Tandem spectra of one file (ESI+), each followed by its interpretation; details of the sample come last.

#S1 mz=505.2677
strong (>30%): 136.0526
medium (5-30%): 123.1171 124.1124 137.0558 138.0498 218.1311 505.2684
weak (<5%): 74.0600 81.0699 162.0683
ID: Fragments with one fitting formula: 124.1124 C8H14N+, 123.1171 C9H15+. Observed at 18.2 min.

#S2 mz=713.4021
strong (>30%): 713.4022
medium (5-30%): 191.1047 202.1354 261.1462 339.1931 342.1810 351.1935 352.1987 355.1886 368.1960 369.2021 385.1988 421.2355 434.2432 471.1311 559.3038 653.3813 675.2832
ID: Ion formula probably C42H58NaO8+. Estimated probability 0.88. Observed at 17.8 min.
Peak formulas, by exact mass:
  713.4022 precursor
  653.3813 C40H54NaO6+
  385.1988 C21H30NaO5+
  368.1960 C21H29NaO4+•
  351.1935 C21H28NaO3+
  339.1931 C20H28NaO3+
  261.1462 C14H22NaO3+
  202.1354 C14H18O+•
  191.1047 C10H16NaO2+

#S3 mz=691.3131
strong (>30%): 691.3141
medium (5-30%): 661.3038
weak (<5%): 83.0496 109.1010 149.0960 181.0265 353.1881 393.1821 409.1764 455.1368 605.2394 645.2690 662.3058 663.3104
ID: Neutral losses: CH2O to 661.3038. Fragments with one fitting formula: 109.1010 C8H13+. Observed at 18.0 min.

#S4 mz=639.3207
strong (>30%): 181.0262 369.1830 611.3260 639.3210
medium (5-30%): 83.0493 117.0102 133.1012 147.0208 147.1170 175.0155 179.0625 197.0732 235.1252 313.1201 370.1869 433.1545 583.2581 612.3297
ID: Neutral losses: CO to 611.3260, C4H8 to 583.2581. Fragments with one fitting formula: 147.1170 C11H15+, 133.1012 C10H13+. Observed at 17.7 min.

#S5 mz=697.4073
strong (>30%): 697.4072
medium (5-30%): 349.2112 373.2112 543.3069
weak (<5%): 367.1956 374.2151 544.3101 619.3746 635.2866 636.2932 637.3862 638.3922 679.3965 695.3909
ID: Ion formula C42H58NaO7+; adduct and structure open. A better scan would help confirm this. Observed at 18.3 min.

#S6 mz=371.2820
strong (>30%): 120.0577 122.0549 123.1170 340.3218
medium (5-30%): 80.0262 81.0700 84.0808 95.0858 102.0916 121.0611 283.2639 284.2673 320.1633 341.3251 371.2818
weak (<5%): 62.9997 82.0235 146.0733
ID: Fragments with one fitting formula: 123.1170 C9H15+, 95.0858 C7H11+, 84.0808 C5H10N+, 81.0700 C6H9+. Observed at 17.5 min.

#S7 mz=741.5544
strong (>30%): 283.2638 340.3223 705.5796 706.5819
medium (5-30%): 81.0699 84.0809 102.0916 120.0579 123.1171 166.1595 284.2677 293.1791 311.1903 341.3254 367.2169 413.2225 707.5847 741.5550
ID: Neutral losses: HCl to 705.5796. Fragments with one fitting formula: 166.1595 C11H20N+, 123.1171 C9H15+, 84.0809 C5H10N+, 81.0699 C6H9+. Observed at 17.5 min.

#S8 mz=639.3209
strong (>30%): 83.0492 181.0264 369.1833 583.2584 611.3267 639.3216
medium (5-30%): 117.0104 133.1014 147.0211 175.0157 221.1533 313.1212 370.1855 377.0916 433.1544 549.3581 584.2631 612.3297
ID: Neutral losses: CO to 611.3267, C4H8 to 583.2584. Fragments with one fitting formula: 133.1014 C10H13+. Observed at 18.2 min.

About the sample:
Organism or sample type: Pseudo-nitzschia multistriata
Instrument: Bruker Daltonics maXis series
Preparation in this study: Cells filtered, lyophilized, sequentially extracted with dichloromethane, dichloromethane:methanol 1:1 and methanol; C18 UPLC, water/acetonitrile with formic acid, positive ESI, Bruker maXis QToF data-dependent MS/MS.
Medium: artificial sea water
Material: cell pellet endo-metabolites
Dataset: MetaboLights MTBLS1714 - GNPS A metabolomics exploration of the sexual phase in the marine diatom Pseudo-nitzschia multistriata
Accession: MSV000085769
